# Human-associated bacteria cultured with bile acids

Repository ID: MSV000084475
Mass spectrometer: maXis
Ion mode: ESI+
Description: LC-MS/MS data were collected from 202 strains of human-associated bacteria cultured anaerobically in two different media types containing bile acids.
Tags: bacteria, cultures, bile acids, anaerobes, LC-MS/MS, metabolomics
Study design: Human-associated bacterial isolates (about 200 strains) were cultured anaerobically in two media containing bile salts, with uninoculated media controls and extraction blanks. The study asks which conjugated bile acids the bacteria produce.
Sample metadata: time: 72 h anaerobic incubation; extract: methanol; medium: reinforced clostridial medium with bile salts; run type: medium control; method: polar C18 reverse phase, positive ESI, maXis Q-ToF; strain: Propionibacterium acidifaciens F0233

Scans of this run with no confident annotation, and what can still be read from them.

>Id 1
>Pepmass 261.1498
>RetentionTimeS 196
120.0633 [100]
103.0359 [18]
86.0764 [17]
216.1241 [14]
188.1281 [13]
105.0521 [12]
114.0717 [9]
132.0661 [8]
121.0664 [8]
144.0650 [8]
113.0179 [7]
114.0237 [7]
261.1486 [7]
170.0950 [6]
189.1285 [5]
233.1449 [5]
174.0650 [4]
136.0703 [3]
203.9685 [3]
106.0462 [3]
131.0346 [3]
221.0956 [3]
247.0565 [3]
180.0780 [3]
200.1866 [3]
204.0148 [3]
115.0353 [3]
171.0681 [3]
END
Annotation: No formula scored well. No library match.

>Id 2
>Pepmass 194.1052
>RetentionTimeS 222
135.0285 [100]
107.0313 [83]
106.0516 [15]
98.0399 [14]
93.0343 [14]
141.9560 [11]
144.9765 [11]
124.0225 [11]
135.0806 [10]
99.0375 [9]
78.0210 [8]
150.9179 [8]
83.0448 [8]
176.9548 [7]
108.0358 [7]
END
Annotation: Low-mass fragments fit 135.0806 C9H11O+. No formula scored well. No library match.

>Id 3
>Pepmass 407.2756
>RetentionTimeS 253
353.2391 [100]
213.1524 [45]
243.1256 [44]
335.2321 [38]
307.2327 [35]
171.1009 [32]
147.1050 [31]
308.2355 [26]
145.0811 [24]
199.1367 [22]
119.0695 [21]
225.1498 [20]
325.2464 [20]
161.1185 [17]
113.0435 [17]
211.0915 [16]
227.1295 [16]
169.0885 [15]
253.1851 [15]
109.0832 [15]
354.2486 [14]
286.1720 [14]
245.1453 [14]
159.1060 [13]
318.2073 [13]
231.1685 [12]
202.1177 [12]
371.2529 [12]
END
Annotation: Precursor loses 2 H2O to 371.2529. Low-mass fragments fit 119.0695 C5H11O3+. No formula scored well. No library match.

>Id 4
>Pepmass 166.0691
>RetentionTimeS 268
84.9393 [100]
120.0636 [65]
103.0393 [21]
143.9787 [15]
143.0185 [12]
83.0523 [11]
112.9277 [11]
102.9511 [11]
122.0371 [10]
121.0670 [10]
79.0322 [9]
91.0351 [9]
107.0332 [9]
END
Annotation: Precursor loses CH2O2 to 120.0636. Low-mass fragments fit 107.0332 C3H7O4+. No formula scored well. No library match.

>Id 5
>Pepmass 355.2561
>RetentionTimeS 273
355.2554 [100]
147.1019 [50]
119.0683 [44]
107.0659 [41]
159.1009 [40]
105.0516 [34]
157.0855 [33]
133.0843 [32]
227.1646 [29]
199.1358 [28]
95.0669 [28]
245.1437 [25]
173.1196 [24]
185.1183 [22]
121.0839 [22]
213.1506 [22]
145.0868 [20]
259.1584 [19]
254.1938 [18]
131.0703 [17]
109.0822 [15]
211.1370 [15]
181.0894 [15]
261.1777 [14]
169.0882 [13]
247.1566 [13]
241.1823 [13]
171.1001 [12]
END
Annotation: Low-mass fragments fit 147.1019 C7H15O3+, 145.0868 C7H13O3+. No formula scored well. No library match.

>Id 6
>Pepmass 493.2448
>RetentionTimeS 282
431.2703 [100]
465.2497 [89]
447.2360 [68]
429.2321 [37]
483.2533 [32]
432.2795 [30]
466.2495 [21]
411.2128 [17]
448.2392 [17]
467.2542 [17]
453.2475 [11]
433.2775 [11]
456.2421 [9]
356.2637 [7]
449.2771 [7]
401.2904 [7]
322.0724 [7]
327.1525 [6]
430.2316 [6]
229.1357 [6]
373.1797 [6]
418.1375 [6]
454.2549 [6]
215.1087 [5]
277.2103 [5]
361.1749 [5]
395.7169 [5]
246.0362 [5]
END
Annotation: Ion formula probably C27H33N4O5+. A better scan would help confirm this.

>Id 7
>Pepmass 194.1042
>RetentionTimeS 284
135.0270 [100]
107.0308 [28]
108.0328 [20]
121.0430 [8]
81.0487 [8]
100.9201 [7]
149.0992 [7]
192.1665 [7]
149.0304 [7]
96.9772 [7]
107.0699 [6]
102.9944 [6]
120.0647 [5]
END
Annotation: No formula scored well. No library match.

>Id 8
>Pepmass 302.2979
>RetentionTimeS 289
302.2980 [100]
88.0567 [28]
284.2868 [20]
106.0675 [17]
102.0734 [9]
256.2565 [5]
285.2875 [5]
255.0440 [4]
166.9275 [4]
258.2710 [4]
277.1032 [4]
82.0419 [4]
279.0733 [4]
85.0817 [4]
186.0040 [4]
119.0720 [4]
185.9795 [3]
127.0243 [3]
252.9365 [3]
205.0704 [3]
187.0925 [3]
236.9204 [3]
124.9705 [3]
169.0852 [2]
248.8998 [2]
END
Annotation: Precursor loses H2O to 284.2868, C2H6O to 256.2565. No formula scored well. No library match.

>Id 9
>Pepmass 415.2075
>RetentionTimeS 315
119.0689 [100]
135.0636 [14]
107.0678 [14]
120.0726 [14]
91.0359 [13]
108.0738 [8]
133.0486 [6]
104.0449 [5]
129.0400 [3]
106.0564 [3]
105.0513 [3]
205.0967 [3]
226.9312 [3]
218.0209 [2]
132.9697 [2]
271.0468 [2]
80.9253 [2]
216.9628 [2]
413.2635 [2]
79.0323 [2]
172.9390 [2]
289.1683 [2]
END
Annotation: Ion formula probably C22H32NaO6+. A better scan would help confirm this.

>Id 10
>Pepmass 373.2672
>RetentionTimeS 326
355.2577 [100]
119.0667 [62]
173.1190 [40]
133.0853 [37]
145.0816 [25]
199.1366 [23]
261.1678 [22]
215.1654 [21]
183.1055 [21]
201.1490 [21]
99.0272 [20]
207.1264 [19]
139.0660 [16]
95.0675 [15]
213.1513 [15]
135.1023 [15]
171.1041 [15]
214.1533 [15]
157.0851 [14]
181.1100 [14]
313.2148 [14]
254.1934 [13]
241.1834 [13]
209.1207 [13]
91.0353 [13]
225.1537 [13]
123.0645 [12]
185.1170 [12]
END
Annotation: Ion formula probably C19H37N2O5+. A better scan would help confirm this.
Peak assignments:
  355.2577 = C19H35N2O4+ (loss of H2O)
  241.1834 = C17H23N+•
  215.1654 = C12H23O3+ (loss of C7H14N2O2)
  201.1490 = C11H21O3+ (loss of C8H16N2O2)
  199.1366 = C14H17N+•
  185.1170 = C10H17O3+ (loss of C9H20N2O2)
  181.1100 = C10H15NO2+•
  173.1190 = C12H15N+•
  171.1041 = C12H13N+•
  157.0851 = C8H13O3+
  135.1023 = C6H15O3+
  123.0645 = C4H11O4+
Chance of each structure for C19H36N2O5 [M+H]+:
  0.24 Lipoxamycin, CC(C)CCCC(=O)CCCCCCC(=O)CCN(O)C(=O)C(N)CO
  0.08 2-amino-N-(3,10-dioxohexadecyl)-N,3-dihydroxypropanamide, CCCCCCC(=O)CCCCCCC(=O)CCN(O)C(=O)C(N)CO
  0.68 something else

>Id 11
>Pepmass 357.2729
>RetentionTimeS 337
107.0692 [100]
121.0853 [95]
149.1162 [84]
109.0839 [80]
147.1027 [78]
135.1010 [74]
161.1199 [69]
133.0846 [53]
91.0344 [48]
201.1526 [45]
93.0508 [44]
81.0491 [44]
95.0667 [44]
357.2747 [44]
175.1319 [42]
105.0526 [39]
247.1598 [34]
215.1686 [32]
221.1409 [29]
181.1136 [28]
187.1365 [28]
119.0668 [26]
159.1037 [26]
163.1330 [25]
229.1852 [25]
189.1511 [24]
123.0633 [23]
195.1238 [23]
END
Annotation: Low-mass fragments fit 163.1330 C8H19O3+, 149.1162 C7H17O3+, 135.1010 C6H15O3+, 121.0853 C5H13O3+. No formula scored well. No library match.

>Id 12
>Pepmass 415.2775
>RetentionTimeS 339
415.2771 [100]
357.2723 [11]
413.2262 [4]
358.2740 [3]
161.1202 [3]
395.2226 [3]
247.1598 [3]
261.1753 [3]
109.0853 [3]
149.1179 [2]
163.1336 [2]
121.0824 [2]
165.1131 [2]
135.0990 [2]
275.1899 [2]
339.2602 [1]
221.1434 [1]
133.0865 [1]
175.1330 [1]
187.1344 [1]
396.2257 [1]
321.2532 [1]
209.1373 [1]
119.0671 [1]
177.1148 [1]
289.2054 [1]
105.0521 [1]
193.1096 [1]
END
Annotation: Low-mass fragments fit 163.1336 C8H19O3+, 149.1179 C7H17O3+, 133.0865 C6H13O3+. No formula scored well. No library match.

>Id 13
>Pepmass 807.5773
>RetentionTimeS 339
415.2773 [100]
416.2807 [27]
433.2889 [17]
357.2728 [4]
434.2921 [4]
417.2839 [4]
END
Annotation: Composition C48H80NaO8+; not identified further. A better scan would help confirm this. Some main peaks are unassigned, so the spectrum may be mixed.

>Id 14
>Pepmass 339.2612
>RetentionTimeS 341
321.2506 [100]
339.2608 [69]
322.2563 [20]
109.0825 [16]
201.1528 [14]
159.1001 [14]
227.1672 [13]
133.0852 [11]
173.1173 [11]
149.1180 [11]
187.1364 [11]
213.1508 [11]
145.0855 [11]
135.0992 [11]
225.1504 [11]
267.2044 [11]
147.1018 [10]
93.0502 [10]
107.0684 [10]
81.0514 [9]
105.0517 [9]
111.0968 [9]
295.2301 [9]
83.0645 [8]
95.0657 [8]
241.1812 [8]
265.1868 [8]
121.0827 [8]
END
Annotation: Precursor loses H2O to 321.2506. Low-mass fragments fit 149.1180 C7H17O3+, 147.1018 C7H15O3+. No formula scored well. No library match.

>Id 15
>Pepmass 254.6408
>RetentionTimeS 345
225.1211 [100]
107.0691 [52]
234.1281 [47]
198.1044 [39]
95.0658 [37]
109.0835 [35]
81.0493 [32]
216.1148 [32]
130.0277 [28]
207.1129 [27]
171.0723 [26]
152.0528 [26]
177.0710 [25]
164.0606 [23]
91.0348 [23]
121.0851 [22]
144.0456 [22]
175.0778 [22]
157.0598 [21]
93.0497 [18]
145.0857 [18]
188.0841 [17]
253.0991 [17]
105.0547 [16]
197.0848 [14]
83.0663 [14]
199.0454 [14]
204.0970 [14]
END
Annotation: No formula scored well. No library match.

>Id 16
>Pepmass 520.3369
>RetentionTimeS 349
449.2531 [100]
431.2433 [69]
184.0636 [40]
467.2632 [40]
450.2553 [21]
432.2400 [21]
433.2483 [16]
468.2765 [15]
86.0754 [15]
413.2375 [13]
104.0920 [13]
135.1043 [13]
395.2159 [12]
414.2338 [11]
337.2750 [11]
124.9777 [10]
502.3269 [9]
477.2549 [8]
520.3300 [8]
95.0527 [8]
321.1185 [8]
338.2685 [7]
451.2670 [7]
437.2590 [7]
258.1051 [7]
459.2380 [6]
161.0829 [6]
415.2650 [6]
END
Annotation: Ion formula probably C26H51NO7P+. A better scan would help confirm this.

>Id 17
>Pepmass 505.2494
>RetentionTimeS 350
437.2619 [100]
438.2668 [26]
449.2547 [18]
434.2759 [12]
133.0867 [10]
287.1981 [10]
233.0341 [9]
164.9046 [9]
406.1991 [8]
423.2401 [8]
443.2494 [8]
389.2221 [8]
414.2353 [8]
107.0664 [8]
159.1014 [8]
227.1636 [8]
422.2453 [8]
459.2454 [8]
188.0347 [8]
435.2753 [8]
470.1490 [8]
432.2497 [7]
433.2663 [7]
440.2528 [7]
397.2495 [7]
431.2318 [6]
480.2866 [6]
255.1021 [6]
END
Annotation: Ion formula probably C25H37N4O5S+. A better scan would help confirm this.

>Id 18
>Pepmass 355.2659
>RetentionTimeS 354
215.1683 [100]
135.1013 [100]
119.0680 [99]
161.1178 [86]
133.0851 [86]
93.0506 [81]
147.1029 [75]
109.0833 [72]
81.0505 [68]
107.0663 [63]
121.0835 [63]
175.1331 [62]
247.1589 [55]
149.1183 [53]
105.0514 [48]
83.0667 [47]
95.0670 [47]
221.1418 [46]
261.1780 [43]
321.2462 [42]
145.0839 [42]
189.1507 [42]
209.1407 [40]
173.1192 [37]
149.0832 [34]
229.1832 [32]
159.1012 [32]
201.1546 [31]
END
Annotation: Low-mass fragments fit 135.1013 C6H15O3+. No formula scored well. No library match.

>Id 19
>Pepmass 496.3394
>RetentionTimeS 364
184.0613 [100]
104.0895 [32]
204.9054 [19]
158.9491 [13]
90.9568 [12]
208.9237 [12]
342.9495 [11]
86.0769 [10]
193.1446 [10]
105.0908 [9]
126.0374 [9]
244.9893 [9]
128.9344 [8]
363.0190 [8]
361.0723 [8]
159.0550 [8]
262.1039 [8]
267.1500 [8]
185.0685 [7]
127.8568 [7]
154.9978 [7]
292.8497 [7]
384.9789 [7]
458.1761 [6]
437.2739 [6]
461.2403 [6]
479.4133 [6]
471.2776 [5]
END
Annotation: Ion formula probably C24H51NO7P+.
